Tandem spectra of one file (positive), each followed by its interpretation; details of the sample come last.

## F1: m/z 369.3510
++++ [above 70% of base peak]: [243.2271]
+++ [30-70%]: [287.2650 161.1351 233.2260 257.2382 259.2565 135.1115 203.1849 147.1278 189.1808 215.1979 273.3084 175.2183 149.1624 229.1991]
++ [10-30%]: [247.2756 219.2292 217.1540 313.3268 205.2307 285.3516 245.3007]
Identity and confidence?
Tentative composition C27H45+. A better scan would help confirm this. Some main peaks are unassigned, so the spectrum may be mixed. It comes off at 28.0 min.

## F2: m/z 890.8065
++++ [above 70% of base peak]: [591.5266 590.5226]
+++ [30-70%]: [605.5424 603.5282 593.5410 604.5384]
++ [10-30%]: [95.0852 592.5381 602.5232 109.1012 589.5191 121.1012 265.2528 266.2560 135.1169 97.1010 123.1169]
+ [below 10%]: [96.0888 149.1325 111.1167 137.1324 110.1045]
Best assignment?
Tentative composition C56H106NO6+. What was isolated is the M+2 isotope of that ion. It comes off at 28.0 min.

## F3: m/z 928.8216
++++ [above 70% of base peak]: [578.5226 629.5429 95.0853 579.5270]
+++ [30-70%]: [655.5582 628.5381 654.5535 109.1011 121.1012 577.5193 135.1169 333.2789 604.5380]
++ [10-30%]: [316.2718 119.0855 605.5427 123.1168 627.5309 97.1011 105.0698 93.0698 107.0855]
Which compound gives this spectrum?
Tentative composition C59H108NO6+. What was isolated is the M+2 isotope of that ion. It comes off at 28.0 min.

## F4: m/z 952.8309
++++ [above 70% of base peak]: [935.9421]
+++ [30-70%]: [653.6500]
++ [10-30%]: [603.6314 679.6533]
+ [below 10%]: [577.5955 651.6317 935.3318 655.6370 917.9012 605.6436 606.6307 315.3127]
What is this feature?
Tentative composition C61H110NO6+. A better scan would help confirm this. Some main peaks are unassigned, so the spectrum may be mixed. It comes off at 28.0 min.

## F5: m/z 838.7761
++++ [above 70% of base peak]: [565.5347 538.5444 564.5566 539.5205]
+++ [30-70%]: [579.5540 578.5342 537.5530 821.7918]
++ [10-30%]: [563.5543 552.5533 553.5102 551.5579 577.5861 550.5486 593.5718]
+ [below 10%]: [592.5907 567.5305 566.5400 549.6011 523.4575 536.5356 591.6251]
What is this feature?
The ion is C52H102NO6+. What was isolated is the M+2 isotope of that ion. It comes off at 28.0 min.

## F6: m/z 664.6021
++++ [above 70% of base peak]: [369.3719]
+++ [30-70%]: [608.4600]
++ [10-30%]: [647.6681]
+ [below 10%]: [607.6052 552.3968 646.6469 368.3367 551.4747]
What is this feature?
Probably CE 18:3, C45H74O2, as [M+NH4]+. A better scan would help confirm this. It comes off at 28.1 min.
Peak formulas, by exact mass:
- 369.3719 = C24H49O2+

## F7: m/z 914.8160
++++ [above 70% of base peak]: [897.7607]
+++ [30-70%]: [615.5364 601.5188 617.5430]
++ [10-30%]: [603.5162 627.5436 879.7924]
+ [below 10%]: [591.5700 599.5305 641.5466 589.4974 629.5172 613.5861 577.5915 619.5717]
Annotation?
The ion is C58H108NO6+. It comes off at 28.1 min.

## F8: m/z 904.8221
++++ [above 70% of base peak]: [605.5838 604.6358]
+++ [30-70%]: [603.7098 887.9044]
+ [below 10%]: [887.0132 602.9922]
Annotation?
Tentative composition C57H108NO6+. What was isolated is the M+2 isotope of that ion. It comes off at 28.2 min.

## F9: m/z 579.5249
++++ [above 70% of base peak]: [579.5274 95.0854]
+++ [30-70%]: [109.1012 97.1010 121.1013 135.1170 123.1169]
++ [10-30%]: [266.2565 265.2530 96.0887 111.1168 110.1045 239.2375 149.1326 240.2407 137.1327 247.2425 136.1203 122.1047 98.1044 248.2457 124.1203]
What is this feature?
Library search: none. Ranked ion formulas (unconfirmed): C39H67N2O+ (score 0.15, explains 67%). Fragments with one fitting formula: 149.1326 C11H17+, 137.1327 C10H17+, 135.1170 C10H15+, 123.1169 C9H15+, 121.1013 C9H13+, 111.1168 C8H15+, 109.1012 C8H13+, 97.1010 C7H13+, 95.0854 C7H11+. It comes off at 28.2 min.

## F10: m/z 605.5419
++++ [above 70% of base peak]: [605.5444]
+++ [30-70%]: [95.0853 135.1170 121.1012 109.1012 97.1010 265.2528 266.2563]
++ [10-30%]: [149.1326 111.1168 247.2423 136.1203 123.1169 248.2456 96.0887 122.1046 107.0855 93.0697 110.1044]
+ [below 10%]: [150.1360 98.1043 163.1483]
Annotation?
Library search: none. No confident formula. Fragments with one fitting formula: 163.1483 C12H19+, 149.1326 C11H17+, 135.1170 C10H15+, 123.1169 C9H15+, 121.1012 C9H13+, 111.1168 C8H15+, 109.1012 C8H13+, 107.0855 C8H11+, 97.1010 C7H13+, 95.0853 C7H11+, 93.0697 C7H9+. It comes off at 28.2 min.

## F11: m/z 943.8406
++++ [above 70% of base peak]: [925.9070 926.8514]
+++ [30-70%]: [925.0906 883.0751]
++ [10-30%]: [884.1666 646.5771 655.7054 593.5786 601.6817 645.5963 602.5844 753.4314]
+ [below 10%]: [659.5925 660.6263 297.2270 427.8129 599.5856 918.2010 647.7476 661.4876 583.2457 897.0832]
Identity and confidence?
Tentative composition C59H111N2O6+. Another ion of the same compound would help confirm this. Some main peaks are unassigned, so the spectrum may be mixed. It comes off at 28.3 min.

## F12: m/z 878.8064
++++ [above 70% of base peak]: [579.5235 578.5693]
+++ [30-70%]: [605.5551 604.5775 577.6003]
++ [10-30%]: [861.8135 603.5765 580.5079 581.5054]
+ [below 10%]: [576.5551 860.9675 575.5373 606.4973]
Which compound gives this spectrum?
Tentative composition C55H106NO6+. What was isolated is the M+2 isotope of that ion. It comes off at 28.3 min.

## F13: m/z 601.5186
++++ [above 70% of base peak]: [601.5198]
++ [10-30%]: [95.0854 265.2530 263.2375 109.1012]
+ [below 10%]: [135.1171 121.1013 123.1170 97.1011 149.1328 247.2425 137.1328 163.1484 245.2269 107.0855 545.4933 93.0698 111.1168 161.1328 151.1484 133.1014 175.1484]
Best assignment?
Tentative composition C39H69O4+. It comes off at 28.3 min.
Peak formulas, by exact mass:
- 601.5198 = C39H69O4+ (precursor)
- 545.4933 = C36H65O3+ (loss of C3H4O)
- 265.2530 = C18H33O+
- 263.2375 = C18H31O+
- 247.2425 = C18H31+
- 245.2269 = C18H29+
- 175.1484 = C13H19+
- 163.1484 = C12H19+
- 161.1328 = C12H17+
- 151.1484 = C11H19+
- 149.1328 = C11H17+
- 137.1328 = C10H17+
- 135.1171 = C10H15+
- 133.1014 = C10H13+
- 123.1170 = C9H15+
- 121.1013 = C9H13+
- 111.1168 = C8H15+
- 109.1012 = C8H13+
- 107.0855 = C8H11+
- 97.1011 = C7H13+
- 95.0854 = C7H11+
- 93.0698 = C7H9+

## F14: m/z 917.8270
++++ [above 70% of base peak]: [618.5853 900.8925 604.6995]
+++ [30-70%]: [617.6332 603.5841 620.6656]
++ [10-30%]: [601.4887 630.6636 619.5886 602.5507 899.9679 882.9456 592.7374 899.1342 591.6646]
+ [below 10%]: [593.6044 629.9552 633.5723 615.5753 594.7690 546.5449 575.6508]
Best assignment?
Tentative composition C57H109N2O6+. Another ion of the same compound would help confirm this. It comes off at 28.4 min.

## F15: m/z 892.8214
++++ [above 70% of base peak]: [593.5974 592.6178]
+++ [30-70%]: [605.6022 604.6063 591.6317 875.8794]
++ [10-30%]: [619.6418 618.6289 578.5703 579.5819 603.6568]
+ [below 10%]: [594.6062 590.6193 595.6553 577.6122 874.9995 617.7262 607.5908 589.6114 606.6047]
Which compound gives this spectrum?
Tentative composition C56H108NO6+. What was isolated is the M+2 isotope of that ion. It comes off at 28.5 min.

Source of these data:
Species: Homo sapiens
Mass spectrometer: LTQ Velos ETD
Method: LC-MS/MS lipidomics positive mode
Clinical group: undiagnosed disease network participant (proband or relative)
Material: blood plasma
Dataset: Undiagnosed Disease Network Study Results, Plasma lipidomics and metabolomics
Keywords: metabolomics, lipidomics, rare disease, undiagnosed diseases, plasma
